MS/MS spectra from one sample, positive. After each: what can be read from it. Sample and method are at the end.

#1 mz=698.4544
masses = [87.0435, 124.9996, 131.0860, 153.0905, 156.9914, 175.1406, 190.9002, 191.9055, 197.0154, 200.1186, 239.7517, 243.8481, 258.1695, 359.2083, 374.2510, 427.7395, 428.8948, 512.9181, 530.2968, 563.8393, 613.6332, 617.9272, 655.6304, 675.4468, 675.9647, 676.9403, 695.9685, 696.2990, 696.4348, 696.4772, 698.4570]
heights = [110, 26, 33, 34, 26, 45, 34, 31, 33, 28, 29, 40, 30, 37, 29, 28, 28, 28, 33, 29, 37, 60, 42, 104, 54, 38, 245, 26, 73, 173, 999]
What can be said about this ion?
Small ions: 131.0860 C10H11+, 87.0435 C4H7O2+. It comes off at 9.6 min.

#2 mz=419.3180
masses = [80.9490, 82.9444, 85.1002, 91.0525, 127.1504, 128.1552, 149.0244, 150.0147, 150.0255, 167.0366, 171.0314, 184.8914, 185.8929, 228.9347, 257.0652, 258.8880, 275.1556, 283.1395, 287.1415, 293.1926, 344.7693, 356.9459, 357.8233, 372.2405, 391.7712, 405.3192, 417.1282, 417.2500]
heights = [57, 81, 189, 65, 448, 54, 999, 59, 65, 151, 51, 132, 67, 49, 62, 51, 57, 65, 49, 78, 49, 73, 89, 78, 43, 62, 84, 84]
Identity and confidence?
C26H43O4+; most likely C26H42O4 as [M+H]+. No structure assigned. Likely class: Benzene and substituted derivatives. Estimated probability 0.76. It comes off at 10.0 min.
Structure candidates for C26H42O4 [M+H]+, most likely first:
0.26 Diisononyl phthalate, CC(C)CCCCCCOC(=O)c1ccccc1C(=O)OCCCCCCC(C)C
0.04 Octyl decyl phthalate, CCCCCCCCCCOC(=O)c1ccccc1C(=O)OCCCCCCCC
0.03 Dinonyl phthalate, CCCCCCCCCOC(=O)c1ccccc1C(=O)OCCCCCCCCC
0.67 not listed
Peak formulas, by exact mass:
149.0244 C8H5O3+

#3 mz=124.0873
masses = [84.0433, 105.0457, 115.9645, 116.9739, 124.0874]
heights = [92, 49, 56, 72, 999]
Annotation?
Tentative composition C6H10N3+. It comes off at 10.0 min.

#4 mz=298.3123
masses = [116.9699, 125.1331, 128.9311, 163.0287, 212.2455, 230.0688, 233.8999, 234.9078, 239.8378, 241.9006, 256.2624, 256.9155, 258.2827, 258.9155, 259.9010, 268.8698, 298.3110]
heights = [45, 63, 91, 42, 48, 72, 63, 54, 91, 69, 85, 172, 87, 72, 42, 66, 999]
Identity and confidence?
Tentative composition C19H40NO+. A better scan would help confirm this. It comes off at 9.5 min.

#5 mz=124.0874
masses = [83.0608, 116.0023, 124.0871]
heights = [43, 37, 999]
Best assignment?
Tentative composition C6H10N3+. A better scan would help confirm this. Estimated probability 0.82. It comes off at 10.0 min.
Peak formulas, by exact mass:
83.0608 C4H7N2+ (C2H3N lost)
124.0871 C6H10N3+ precursor

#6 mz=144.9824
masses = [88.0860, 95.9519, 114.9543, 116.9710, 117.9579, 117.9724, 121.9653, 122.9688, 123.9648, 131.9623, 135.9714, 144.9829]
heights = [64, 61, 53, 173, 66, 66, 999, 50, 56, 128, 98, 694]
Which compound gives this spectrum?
Likely inorganic or metal-containing ion. A better scan would help confirm this. Estimated probability 0.78. It comes off at 9.8 min.

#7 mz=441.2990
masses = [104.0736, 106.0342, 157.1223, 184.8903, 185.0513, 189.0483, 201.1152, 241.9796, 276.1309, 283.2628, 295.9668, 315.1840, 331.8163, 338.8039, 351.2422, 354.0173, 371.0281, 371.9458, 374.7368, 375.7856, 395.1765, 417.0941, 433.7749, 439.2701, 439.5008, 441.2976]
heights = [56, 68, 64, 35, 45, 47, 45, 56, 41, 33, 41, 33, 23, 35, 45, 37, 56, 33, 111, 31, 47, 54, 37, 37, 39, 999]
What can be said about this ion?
The ion is C26H42NaO4+. Another ion of the same compound would help confirm this. It comes off at 10.0 min.

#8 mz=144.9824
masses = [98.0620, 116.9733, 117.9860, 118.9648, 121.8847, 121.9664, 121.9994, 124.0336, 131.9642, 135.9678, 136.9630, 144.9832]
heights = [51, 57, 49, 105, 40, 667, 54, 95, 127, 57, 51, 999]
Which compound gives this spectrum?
Likely inorganic or metal-containing ion. A better scan would help confirm this. Estimated probability 0.78. It comes off at 9.8 min.

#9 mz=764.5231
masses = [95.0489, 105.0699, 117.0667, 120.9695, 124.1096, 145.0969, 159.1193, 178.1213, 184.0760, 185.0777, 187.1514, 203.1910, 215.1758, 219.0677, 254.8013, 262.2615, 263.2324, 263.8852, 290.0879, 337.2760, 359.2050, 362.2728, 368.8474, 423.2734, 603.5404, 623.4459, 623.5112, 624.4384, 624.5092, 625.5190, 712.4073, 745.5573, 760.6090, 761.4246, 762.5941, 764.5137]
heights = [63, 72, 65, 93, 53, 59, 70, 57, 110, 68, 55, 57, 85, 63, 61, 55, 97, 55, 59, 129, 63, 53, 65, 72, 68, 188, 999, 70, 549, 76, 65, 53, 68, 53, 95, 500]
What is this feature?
Small ions: 145.0969 C6H13N2O2+, 105.0699 C8H9+. It comes off at 10.4 min.

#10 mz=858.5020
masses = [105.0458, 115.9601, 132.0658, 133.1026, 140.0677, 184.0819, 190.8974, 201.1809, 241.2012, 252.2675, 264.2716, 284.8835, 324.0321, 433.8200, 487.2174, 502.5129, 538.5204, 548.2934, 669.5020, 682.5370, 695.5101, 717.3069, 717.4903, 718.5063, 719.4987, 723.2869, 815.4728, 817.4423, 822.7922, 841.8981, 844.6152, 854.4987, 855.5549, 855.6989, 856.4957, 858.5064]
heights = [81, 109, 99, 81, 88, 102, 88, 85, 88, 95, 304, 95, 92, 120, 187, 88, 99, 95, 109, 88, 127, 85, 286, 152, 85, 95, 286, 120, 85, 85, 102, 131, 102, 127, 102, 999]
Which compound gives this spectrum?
Tentative composition C49H74NNaO8P+. Another ion of the same compound would help confirm this. It comes off at 9.7 min.

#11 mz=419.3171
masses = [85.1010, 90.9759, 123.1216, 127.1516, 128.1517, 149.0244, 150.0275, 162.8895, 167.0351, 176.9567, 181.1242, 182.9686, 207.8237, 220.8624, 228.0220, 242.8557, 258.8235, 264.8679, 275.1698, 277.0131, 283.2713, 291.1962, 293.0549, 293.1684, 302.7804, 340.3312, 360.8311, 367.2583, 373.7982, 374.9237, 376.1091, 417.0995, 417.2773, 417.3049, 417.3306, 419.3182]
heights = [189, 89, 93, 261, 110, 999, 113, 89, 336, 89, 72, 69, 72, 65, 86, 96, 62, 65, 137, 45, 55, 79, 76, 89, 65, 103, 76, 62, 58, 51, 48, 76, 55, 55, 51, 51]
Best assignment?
C26H43O4+; most likely C26H42O4 as [M+H]+. No structure assigned. Likely class: Benzene and substituted derivatives. Estimated probability 0.81. It comes off at 10.1 min.
Structure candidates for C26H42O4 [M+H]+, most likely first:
0.15 bis(4,6-dimethylheptan-2-yl) benzene-1,2-dicarboxylate, CC(C)CC(C)CC(C)OC(=O)c1ccccc1C(=O)OC(C)CC(C)CC(C)C
0.09 Diisononyl phthalate, CC(C)CCCCCCOC(=O)c1ccccc1C(=O)OCCCCCCC(C)C
0.76 not listed
Peak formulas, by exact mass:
85.1010 C6H13+
149.0244 C8H5O3+
167.0351 C8H7O4+
291.1962 C18H27O3+ (C8H16O lost)
419.3182 C26H43O4+ precursor

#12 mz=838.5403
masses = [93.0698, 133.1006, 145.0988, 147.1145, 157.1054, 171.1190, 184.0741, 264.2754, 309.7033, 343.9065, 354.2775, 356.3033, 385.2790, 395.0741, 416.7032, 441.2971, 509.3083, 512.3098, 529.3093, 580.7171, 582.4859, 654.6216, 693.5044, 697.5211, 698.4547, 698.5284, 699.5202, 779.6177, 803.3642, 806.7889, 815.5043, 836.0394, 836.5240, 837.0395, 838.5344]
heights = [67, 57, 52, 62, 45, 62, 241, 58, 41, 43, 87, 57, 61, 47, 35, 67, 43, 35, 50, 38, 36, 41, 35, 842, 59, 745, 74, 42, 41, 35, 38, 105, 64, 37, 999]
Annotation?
Tentative composition C49H77NO8P+. Estimated probability 0.74. It comes off at 10.0 min.
Peak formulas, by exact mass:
93.0698 C7H9+
133.1006 C10H13+
184.0741 C5H15NO4P+
354.2775 C17H41NO4P+
441.2971 C21H46O7P+
529.3093 C31H46O5P+
697.5211 C47H69O4+ (C2H8NO4P lost)
698.4547 C41H65NO6P+ (C8H12O2 lost)
698.5284 C43H73NO4P+ (C6H4O4 lost)
838.5344 C49H77NO8P+ precursor

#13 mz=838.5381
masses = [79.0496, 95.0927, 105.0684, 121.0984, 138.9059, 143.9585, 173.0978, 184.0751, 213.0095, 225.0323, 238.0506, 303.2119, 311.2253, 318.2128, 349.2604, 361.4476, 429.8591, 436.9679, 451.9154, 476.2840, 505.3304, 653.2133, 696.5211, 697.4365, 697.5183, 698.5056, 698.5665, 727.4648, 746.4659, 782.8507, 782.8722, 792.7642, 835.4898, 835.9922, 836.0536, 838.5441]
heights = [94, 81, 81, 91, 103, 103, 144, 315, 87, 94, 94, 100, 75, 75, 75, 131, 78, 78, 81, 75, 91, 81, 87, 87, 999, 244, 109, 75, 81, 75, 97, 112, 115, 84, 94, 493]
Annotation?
Tentative composition C47H78NNaO8P+. Estimated probability 0.50. It comes off at 10.0 min.
Peak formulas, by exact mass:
184.0751 C12H10NO+
238.0506 C14H8NO3+
303.2119 C23H27+
697.4365 C45H62O4P+ (C2H16NNaO4 lost)
698.5665 C44H77NO3P+ (C3HNaO5 lost)
727.4648 C41H69NaO7P+ (C6H9NO lost)
838.5441 C47H78NNaO8P+ precursor

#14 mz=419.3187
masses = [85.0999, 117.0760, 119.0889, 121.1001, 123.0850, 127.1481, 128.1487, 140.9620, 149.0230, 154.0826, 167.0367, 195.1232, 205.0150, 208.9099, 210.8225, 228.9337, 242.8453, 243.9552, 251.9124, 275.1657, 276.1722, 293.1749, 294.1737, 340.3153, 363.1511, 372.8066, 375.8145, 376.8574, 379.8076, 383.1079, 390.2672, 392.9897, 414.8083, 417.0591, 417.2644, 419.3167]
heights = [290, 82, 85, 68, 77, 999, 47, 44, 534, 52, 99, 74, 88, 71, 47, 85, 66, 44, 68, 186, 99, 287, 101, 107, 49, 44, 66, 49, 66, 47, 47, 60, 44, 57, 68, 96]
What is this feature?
C26H43O4+; most likely C26H42O4 as [M+H]+. No structure assigned. Likely class: Benzene and substituted derivatives. A better scan would help confirm this. Estimated probability 0.71. It comes off at 10.0 min.
Structure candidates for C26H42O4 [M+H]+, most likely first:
0.21 Diisononyl phthalate, CC(C)CCCCCCOC(=O)c1ccccc1C(=O)OCCCCCCC(C)C
0.03 Octyl decyl phthalate, CCCCCCCCCCOC(=O)c1ccccc1C(=O)OCCCCCCCC
0.03 Dinonyl phthalate, CCCCCCCCCOC(=O)c1ccccc1C(=O)OCCCCCCCCC
0.73 not listed
Peak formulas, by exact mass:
127.1481 C9H19+
149.0230 C8H5O3+
275.1657 C17H23O3+ (C9H20O lost)
293.1749 C17H25O4+ (C9H18 lost)
419.3167 C26H43O4+ precursor

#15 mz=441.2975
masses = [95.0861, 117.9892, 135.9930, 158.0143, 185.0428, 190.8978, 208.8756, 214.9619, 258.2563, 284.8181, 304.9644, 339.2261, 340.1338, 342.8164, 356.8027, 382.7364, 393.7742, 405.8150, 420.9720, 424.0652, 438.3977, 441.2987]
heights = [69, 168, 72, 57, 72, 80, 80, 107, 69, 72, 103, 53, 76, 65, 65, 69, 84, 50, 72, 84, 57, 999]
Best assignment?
Tentative composition C26H42NaO4+. Another ion of the same compound would help confirm this. It comes off at 9.9 min.

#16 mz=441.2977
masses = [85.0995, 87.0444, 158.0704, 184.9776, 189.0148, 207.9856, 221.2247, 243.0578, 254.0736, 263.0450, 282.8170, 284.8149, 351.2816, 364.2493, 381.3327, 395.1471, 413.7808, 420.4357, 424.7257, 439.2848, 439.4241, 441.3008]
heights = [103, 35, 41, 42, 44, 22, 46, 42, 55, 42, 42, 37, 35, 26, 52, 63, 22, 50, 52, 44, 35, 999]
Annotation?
Tentative composition C26H42NaO4+. Another ion of the same compound would help confirm this. It comes off at 10.0 min.

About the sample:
Source: Mus musculus
Mass spectrometer: Bruker impact HD (Q-TOF)
Preparation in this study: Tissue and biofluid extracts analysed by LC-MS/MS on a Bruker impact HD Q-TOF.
Treatment: saline (vehicle control)
Material: maternal brain
Time: embryonic day 17.5
Data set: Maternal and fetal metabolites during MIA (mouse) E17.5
Keywords: Microbiome, pregnancy, fetomaternal
